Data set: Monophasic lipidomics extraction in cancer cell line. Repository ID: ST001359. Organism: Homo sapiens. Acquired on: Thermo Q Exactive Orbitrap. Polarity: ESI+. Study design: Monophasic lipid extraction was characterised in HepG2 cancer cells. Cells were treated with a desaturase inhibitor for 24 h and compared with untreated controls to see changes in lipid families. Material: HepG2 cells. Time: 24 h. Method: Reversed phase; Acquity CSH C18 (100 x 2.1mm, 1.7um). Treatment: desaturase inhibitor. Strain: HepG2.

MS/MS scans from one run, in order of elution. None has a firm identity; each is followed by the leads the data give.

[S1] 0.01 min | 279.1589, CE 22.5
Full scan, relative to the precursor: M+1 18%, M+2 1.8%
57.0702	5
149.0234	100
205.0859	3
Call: Ion C16H23O4+, likely [M+H]+ of C16H22O4; structure open. Likely class: Benzene and substituted derivatives.
Possible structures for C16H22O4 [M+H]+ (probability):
  Dibutyl phthalate, CCCCOC(=O)c1ccccc1C(=O)OCCCC, p=0.44
  Diisobutyl phthalate, CC(C)COC(=O)c1ccccc1C(=O)OCC(C)C, p=0.08
  Butyl isobutyl phthalate, CCCCOC(=O)c1ccccc1C(=O)OCC(C)C, p=0.06
  Octyl hydrogen phthalate, CCCCCCCCOC(=O)c1ccccc1C(=O)O, p=0.05
  none of these, p=0.37
Annotated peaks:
  57.0702: C4H9+
  149.0234: C8H5O3+

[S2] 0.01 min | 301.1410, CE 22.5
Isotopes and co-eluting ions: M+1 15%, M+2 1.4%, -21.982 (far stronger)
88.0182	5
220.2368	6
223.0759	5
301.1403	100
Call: The ion is C16H22NaO4+. Another ion of the same compound would help confirm this.

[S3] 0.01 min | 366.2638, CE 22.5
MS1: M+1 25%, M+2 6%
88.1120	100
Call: Ion formula probably C21H36NO4+.
Possible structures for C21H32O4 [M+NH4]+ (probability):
  CC(=O)C1(O)CCC2C3CCC4CC(O)CCC4(C)C3C(=O)CC21C, p=0.11
  none of these, p=0.89
Annotated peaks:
  88.1120: C5H14N+

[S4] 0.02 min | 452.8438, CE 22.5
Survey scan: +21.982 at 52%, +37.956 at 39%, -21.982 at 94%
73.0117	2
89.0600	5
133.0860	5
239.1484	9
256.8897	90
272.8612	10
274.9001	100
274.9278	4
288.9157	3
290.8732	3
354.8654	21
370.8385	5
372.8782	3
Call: Reads as inorganic or metal-containing ion.

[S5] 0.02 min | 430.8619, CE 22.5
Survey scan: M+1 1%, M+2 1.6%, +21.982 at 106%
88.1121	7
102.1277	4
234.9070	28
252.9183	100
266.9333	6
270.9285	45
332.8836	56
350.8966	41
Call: Reads as inorganic or metal-containing ion.

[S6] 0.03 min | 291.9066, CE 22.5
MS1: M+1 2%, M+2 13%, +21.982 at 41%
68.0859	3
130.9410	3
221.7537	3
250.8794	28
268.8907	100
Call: Reads as inorganic or metal-containing ion.

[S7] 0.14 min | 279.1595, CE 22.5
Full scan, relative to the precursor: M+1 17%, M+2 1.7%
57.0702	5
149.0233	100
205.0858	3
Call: Ion C16H23O4+, likely [M+H]+ of C16H22O4; structure open. Likely class: Benzene and substituted derivatives.
Possible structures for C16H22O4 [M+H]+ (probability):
  Dibutyl phthalate, CCCCOC(=O)c1ccccc1C(=O)OCCCC, p=0.44
  Diisobutyl phthalate, CC(C)COC(=O)c1ccccc1C(=O)OCC(C)C, p=0.07
  Butyl isobutyl phthalate, CCCCOC(=O)c1ccccc1C(=O)OCC(C)C, p=0.06
  Octyl hydrogen phthalate, CCCCCCCCOC(=O)c1ccccc1C(=O)O, p=0.04
  none of these, p=0.39
Annotated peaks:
  57.0702: C4H9+
  149.0233: C8H5O3+

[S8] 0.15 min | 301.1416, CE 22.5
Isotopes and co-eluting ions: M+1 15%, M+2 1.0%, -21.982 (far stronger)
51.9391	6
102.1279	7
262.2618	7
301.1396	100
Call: Ion formula probably C16H22NaO4+. A better scan would help confirm this.

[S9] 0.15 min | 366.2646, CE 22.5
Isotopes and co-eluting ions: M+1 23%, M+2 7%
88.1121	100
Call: Ion formula probably C21H36NO4+.
Possible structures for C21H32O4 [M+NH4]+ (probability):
  CC(=O)C1(O)CCC2C3CCC4CC(O)CCC4(C)C3C(=O)CC21C, p=0.11
  none of these, p=0.89
Annotated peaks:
  88.1121: C5H14N+

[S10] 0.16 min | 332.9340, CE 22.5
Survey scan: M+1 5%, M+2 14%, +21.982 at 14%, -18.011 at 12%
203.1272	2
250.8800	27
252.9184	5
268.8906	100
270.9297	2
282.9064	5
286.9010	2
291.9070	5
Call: Reads as inorganic or metal-containing ion.

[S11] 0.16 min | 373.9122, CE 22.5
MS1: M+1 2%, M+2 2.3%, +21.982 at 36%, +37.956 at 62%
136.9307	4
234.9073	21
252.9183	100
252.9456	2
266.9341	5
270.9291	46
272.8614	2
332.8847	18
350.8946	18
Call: Reads as inorganic or metal-containing ion.

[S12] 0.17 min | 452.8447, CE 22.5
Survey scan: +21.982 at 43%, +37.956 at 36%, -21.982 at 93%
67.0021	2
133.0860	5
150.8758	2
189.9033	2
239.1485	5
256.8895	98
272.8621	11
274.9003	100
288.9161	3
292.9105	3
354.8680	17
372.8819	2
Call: Reads as inorganic or metal-containing ion.

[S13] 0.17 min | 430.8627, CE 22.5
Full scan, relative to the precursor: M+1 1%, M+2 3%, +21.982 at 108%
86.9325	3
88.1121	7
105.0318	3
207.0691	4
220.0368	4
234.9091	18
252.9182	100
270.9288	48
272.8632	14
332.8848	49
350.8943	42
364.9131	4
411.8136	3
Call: Reads as inorganic or metal-containing ion. A better scan would help confirm this.

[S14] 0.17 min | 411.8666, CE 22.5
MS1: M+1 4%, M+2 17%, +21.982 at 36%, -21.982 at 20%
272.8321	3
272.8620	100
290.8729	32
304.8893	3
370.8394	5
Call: Reads as inorganic or metal-containing ion.

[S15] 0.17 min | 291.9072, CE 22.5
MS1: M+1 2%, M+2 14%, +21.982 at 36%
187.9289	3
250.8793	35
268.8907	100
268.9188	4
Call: Reads as inorganic or metal-containing ion. A better scan would help confirm this.
